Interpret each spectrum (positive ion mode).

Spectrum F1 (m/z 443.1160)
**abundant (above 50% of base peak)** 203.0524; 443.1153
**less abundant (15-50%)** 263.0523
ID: Best ion formula, uncertain: C17H24NaO12+. (p = 0.81). Retention 2.7 min.
Peak assignments: 203.0524: C6H12NaO6+; 263.0523: C11H12NaO6+ (C6H12O6 lost); 443.1153: C17H24NaO12+ (precursor)

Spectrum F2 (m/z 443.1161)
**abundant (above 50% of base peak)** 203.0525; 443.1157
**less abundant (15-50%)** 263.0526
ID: Best ion formula, uncertain: C17H24NaO12+. (p = 0.81). Retention 2.7 min.
Peak assignments: 203.0525: C6H12NaO6+; 263.0526: C11H12NaO6+ (C6H12O6 lost); 443.1157: C17H24NaO12+ (precursor)

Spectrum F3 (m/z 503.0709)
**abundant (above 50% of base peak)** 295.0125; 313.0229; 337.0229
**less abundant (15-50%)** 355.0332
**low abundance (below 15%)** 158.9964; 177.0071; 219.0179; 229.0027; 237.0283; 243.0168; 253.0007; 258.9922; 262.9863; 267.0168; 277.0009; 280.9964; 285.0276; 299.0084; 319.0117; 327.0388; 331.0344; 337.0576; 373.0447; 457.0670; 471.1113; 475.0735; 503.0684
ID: Candidate ion formulas, none certain: C16H23O16S+ (score 0.36, explains 89%). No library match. Retention 2.7 min.

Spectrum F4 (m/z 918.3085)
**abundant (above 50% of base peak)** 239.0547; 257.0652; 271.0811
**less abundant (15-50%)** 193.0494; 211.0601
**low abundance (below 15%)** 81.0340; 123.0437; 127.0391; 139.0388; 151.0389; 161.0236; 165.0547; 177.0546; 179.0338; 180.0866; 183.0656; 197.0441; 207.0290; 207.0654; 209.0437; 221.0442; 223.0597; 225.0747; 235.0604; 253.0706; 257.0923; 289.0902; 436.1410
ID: Likely formula C18H26O13 ([2M+NH4]+, ion C36H56NO26+). Another ion of the same compound would help confirm this. (p = 0.89). Retention 2.9 min.
Peak assignments: 81.0340: C5H5O+; 127.0391: C6H7O3+; 139.0388: C7H7O3+; 151.0389: C8H7O3+; 165.0547: C9H9O3+; 179.0338: C9H7O4+; 193.0494: C10H9O4+; 207.0290: C10H7O5+; 207.0654: C11H11O4+; 211.0601: C10H11O5+; 221.0442: C11H9O5+; 223.0597: C11H11O5+; 239.0547: C11H11O6+; 257.0652: C11H13O7+; 271.0811: C12H15O7+

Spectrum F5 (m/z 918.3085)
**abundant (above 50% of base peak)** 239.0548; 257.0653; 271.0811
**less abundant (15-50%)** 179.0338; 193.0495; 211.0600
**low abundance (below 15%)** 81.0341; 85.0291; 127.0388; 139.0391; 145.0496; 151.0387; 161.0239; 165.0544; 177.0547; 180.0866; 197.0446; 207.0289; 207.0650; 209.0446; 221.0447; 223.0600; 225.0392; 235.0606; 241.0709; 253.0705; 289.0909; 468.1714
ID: Likely formula C18H26O13 ([2M+NH4]+, ion C36H56NO26+). Another ion of the same compound would help confirm this. (p = 0.89). Retention 2.9 min.
Peak assignments: 81.0341: C5H5O+; 127.0388: C6H7O3+; 139.0391: C7H7O3+; 151.0387: C8H7O3+; 161.0239: C9H5O3+; 165.0544: C9H9O3+; 179.0338: C9H7O4+; 193.0495: C10H9O4+; 197.0446: C9H9O5+; 207.0289: C10H7O5+; 207.0650: C11H11O4+; 209.0446: C10H9O5+; 211.0600: C10H11O5+; 221.0447: C11H9O5+; 223.0600: C11H11O5+; 225.0392: C10H9O6+; 235.0606: C12H11O5+; 239.0548: C11H11O6+; 253.0705: C12H13O6+; 257.0653: C11H13O7+; 271.0811: C12H15O7+; 289.0909: C12H17O8+

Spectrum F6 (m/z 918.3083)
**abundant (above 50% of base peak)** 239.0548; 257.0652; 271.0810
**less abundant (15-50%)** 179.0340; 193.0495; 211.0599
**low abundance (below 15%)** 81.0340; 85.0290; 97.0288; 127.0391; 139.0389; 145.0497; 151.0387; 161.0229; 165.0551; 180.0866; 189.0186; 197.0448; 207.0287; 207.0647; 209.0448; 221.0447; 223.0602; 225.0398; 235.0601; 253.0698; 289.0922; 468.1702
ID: Likely formula C18H26O13 ([2M+NH4]+, ion C36H56NO26+). Another ion of the same compound would help confirm this. (p = 0.89). Retention 2.9 min.
Peak assignments: 81.0340: C5H5O+; 127.0391: C6H7O3+; 139.0389: C7H7O3+; 151.0387: C8H7O3+; 161.0229: C9H5O3+; 165.0551: C9H9O3+; 179.0340: C9H7O4+; 193.0495: C10H9O4+; 197.0448: C9H9O5+; 207.0287: C10H7O5+; 207.0647: C11H11O4+; 211.0599: C10H11O5+; 221.0447: C11H9O5+; 223.0602: C11H11O5+; 225.0398: C10H9O6+; 239.0548: C11H11O6+; 253.0698: C12H13O6+; 257.0652: C11H13O7+; 271.0810: C12H15O7+; 289.0922: C12H17O8+

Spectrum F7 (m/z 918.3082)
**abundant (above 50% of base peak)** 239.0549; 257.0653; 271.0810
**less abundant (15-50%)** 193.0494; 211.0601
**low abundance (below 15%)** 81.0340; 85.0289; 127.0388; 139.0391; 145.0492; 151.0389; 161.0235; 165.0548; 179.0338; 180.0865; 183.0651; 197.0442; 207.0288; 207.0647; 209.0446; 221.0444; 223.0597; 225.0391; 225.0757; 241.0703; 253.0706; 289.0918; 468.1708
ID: Likely formula C18H26O13 ([2M+NH4]+, ion C36H56NO26+). Another ion of the same compound would help confirm this. (p = 0.82). Retention 3.0 min.
Peak assignments: 81.0340: C5H5O+; 127.0388: C6H7O3+; 139.0391: C7H7O3+; 151.0389: C8H7O3+; 165.0548: C9H9O3+; 179.0338: C9H7O4+; 180.0865: C6H14NO5+; 193.0494: C10H9O4+; 197.0442: C9H9O5+; 207.0288: C10H7O5+; 207.0647: C11H11O4+; 211.0601: C10H11O5+; 221.0444: C11H9O5+; 223.0597: C11H11O5+; 239.0549: C11H11O6+; 241.0703: C11H13O6+; 253.0706: C12H13O6+; 257.0653: C11H13O7+; 271.0810: C12H15O7+; 289.0918: C12H17O8+; 468.1708: C18H30NO13+

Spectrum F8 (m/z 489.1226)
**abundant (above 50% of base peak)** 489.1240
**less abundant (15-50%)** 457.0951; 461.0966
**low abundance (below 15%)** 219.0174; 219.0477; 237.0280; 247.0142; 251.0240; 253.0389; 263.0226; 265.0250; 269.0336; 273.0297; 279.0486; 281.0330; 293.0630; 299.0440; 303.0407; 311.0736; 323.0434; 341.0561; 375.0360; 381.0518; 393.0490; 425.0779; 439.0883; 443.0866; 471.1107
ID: Ion formula C18H26NaO14+; adduct and structure open. This scan alone may not settle the call. Retention 3.1 min.

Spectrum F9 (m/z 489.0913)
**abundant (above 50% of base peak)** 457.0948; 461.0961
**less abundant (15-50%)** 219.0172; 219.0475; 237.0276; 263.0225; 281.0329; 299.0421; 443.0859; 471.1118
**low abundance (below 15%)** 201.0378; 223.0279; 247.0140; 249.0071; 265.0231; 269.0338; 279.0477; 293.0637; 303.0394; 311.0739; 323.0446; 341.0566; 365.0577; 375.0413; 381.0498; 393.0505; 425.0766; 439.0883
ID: Neutral losses: CO to 461.0961, CH2O2 to 443.0859. Formula: undetermined. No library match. Retention 3.1 min.

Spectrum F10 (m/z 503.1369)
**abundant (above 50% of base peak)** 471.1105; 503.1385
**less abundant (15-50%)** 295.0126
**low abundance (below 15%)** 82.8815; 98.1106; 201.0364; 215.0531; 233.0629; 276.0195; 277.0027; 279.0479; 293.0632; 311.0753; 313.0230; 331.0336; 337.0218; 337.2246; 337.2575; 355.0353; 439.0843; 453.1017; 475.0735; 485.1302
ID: Likely formula C19H28O14 ([M+Na]+, ion C19H28NaO14+). Another ion of the same compound would help confirm this. (p = 0.90). Retention 3.2 min.
Peak assignments: 201.0364: C6H10NaO6+; 215.0531: C7H12NaO6+; 233.0629: C7H14NaO7+; 277.0027: C5H9O13+; 279.0479: C11H12NaO7+; 293.0632: C12H14NaO7+; 471.1105: C18H24NaO13+ (CH4O lost); 503.1385: C19H28NaO14+ (precursor)

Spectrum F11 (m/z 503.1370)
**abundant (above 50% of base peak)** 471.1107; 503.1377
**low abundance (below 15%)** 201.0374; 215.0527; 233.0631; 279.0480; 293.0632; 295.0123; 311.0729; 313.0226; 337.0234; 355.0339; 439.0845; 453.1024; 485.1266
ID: Likely formula C19H28O14 ([M+Na]+, ion C19H28NaO14+). Another ion of the same compound would help confirm this. (p = 0.90). Retention 3.2 min.
Peak assignments: 201.0374: C6H10NaO6+; 215.0527: C7H12NaO6+; 233.0631: C7H14NaO7+; 279.0480: C11H12NaO7+; 293.0632: C12H14NaO7+; 311.0729: C12H16NaO8+ (C7H12O6 lost); 471.1107: C18H24NaO13+ (CH4O lost); 485.1266: C19H26NaO13+ (H2O lost); 503.1377: C19H28NaO14+ (precursor)

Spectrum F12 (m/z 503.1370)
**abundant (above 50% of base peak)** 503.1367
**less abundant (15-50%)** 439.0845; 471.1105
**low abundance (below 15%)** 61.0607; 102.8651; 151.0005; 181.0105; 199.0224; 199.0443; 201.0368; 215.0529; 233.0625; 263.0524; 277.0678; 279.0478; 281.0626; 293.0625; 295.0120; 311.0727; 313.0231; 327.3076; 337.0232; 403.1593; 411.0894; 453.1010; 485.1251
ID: Likely formula C19H28O14 ([M+Na]+, ion C19H28NaO14+). Another ion of the same compound would help confirm this. (p = 0.90). Retention 3.3 min.
Peak assignments: 151.0005: C5H4NaO4+; 181.0105: C6H6NaO5+; 199.0224: C6H8NaO6+; 201.0368: C6H10NaO6+; 215.0529: C7H12NaO6+; 233.0625: C7H14NaO7+; 263.0524: C11H12NaO6+; 277.0678: C12H14NaO6+; 279.0478: C11H12NaO7+; 281.0626: C11H14NaO7+; 293.0625: C12H14NaO7+; 311.0727: C12H16NaO8+ (C7H12O6 lost); 471.1105: C18H24NaO13+ (CH4O lost); 503.1367: C19H28NaO14+ (precursor)

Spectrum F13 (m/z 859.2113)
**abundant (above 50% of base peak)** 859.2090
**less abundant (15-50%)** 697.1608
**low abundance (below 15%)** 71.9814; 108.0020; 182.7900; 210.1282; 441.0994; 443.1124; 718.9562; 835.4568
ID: Best ion formula, uncertain: C34H44NaO24+. This scan alone may not settle the call. (p = 0.72). Retention 3.3 min.
Peak assignments: 697.1608: C28H34NaO19+ (C6H10O5 lost); 859.2090: C34H44NaO24+ (precursor)

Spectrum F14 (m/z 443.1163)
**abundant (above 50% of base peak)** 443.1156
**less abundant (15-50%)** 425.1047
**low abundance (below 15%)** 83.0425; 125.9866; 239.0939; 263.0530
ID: Likely formula C17H24O12 ([M+Na]+, ion C17H24NaO12+). This scan alone may not settle the call. (p = 0.80). Retention 3.3 min.
Possible structures for C17H24O12 [M+Na]+ (probability): 13% Sesamoside, COC(=O)C1=COC(OC2OC(CO)C(O)C(O)C2O)C2C3(C)OC3C(O)C12O; 10% 6beta,7beta-epoxy-8-epi-splendoside, COC(=O)C1=COC(OC2OC(CO)C(O)C(O)C2O)C2C1C1OC1C2(O)CO; 77% something else
Peak assignments: 263.0530: C11H12NaO6+ (C6H12O6 lost); 425.1047: C17H22NaO11+ (H2O lost); 443.1156: C17H24NaO12+ (precursor)

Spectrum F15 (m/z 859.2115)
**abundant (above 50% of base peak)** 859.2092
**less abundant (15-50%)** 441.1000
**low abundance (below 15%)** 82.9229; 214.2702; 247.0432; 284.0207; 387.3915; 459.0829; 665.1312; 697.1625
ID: Best ion formula, uncertain: C34H44NaO24+. This scan alone may not settle the call. (p = 0.72). Retention 3.3 min.
Peak assignments: 247.0432: C7H12NaO8+; 441.1000: C17H22NaO12+; 665.1312: C27H30NaO18+ (C7H14O6 lost); 859.2092: C34H44NaO24+ (precursor)

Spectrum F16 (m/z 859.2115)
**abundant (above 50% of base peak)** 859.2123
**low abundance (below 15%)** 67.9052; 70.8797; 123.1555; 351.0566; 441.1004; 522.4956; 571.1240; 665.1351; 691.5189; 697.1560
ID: Best ion formula, uncertain: C34H44NaO24+. This scan alone may not settle the call. (p = 0.72). Retention 3.4 min.
Peak assignments: 351.0566: C12H15O12+; 441.1004: C17H22NaO12+; 665.1351: C27H30NaO18+ (C7H14O6 lost); 697.1560: C28H34NaO19+ (C6H10O5 lost); 859.2123: C34H44NaO24+ (precursor)

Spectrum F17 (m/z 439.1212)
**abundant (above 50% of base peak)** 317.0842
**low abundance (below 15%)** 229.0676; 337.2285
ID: [M+Na]+ of C18H24O11; a weak lead is O=C(OC1OC(COC2OCC(O)C(O)C2O)C(O)C(O)C1O)c1ccccc1 or something close to it. Likely class: Organooxygen compounds. (p = 0.51). Retention 3.4 min.
Possible structures for C18H24O11 [M+Na]+ (probability): 34% O=C(OC1OC(COC2OCC(O)C(O)C2O)C(O)C(O)C1O)c1ccccc1; 9% Paeonicluside, O=Cc1ccccc1OC1OC(COC2OCC(O)C(O)C2O)C(O)C(O)C1O; 3% O=C(OC1OC(COC2OCC(O)(CO)C2O)C(O)C(O)C1O)c1ccccc1 (in silico); 54% something else
Peak assignments: 317.0842: C11H18NaO9+ (C7H6O2 lost)

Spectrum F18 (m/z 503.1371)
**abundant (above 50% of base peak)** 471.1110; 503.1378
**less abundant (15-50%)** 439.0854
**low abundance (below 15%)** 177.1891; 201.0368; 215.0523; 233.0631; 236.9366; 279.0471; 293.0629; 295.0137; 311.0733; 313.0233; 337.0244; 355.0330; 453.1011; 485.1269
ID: Neutral losses: CH4O to 471.1110. Candidate ion formulas, none certain: C23H21F2N4O7+ (score 0.18, explains 87%). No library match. Retention 3.4 min.

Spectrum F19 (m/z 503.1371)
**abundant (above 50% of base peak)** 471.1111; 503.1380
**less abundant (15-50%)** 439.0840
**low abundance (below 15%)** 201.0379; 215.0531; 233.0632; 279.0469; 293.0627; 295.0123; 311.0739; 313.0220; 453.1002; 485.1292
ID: Neutral losses: CH4O to 471.1111. Candidate ion formulas, none certain: C25H27O9S+ (score 0.45, explains 84%). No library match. Retention 3.4 min.

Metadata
Species: Pentas
Mass spectrometer: Orbitrap Fusion
Material: leaf
Setting: botanical garden, adult live plants
Project: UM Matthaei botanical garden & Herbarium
Tags: Plant peptides
MassIVE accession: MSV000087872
